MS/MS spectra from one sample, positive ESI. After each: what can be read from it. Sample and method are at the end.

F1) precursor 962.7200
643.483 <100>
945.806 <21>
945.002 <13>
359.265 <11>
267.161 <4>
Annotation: Ion formula probably C63H96NO6+. Retention time: 1515 s.

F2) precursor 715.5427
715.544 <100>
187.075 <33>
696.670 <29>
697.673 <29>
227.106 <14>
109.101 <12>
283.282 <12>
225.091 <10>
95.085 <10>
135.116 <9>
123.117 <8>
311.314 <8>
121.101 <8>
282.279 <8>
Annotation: Ion formula probably C51H71O2+. Retention time: 1531 s.

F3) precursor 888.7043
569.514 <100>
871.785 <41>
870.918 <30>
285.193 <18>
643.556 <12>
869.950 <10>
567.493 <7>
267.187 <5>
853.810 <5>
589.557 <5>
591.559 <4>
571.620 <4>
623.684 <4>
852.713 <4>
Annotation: Peaks explained: 569.514 C35H69O5+, 567.493 C42H63+. Ion formula probably C57H94NO6+. Retention time: 1546 s.

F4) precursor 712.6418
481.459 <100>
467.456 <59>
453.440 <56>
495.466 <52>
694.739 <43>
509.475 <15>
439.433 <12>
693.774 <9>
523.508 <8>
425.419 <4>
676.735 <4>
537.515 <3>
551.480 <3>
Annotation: Composition C43H86NO6+; not identified further. A better scan would help confirm this. Retention time: 1556 s.

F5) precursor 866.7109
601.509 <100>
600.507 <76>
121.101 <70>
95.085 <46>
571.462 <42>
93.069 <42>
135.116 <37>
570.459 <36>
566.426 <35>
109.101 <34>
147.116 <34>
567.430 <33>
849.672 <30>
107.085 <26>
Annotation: Ion formula probably C55H94NO6+. The selected precursor is its M+2 isotope peak. Retention time: 1560 s.

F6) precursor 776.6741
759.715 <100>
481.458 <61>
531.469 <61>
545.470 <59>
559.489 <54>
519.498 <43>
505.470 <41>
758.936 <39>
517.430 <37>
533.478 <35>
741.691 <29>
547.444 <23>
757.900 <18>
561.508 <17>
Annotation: Peaks explained: 561.508 C33H69O6+, 559.489 C33H67O6+. Ion formula probably C48H90NO6+. Retention time: 1562 s.

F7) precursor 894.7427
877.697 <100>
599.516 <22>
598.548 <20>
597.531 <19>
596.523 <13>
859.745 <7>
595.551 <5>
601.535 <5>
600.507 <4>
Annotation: Ion formula probably C57H98NO6+. The selected precursor is its M+2 isotope peak. Retention time: 1573 s.

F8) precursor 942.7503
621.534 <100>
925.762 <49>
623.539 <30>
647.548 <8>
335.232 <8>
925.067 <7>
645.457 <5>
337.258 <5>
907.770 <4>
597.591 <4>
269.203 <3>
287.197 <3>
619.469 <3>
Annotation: Ion formula probably C61H100NO6+. A better scan would help confirm this. Retention time: 1578 s.

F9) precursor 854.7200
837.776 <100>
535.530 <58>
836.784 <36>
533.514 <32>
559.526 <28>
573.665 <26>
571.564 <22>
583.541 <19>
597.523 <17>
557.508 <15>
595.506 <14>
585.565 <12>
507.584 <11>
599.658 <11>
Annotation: Ion formula probably C54H96NO6+. Retention time: 1594 s.

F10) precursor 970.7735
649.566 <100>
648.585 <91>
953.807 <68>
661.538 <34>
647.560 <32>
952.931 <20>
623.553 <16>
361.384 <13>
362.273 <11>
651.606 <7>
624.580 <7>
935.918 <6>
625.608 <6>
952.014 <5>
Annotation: Ion formula probably C63H102NO6+. The selected precursor is its M+2 isotope peak. Retention time: 1598 s.

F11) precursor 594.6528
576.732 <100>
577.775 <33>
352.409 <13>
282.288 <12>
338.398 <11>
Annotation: Ion formula probably C40H84NO+. Retention time: 1615 s.

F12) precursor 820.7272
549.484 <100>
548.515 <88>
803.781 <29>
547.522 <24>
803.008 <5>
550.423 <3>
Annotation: Ion formula probably C51H96NO6+. The selected precursor is its M+2 isotope peak. Retention time: 1616 s.

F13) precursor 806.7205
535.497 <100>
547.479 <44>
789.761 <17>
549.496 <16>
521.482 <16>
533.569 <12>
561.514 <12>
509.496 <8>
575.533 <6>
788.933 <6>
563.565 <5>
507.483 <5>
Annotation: Ion formula probably C50H96NO6+. Retention time: 1628 s.

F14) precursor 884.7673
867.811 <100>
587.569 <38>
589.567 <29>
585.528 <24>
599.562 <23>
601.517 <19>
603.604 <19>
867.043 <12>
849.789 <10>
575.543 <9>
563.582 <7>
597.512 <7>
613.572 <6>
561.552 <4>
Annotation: Fragment formulas: 613.572 C38H77O5+, 603.604 C41H79O2+, 601.517 C39H69O4+, 589.567 C43H73+. Composition C56H102NO6+; not identified further. Retention time: 1643 s.

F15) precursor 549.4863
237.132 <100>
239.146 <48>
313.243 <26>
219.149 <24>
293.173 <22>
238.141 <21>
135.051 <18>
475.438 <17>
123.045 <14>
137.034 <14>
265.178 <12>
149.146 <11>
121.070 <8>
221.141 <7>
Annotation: Composition C35H65O4+; not identified further. A better scan would help confirm this. Retention time: 1644 s.

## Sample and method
Source given for the study: soil microbial community
MS platform: LTQ Orbitrap Velos Pro
Preparation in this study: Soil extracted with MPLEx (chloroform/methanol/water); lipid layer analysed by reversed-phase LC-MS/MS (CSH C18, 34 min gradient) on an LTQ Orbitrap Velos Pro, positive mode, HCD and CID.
Run details: material: arid grassland soil; time: 90 min after wet-up; treatment: rewetting with water to 19% gravimetric water; method: LC-MS/MS positive mode, reversed-phase lipidomics
Project: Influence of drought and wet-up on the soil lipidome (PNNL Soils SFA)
Tags: soil lipidomics, drought, wet-up
Repository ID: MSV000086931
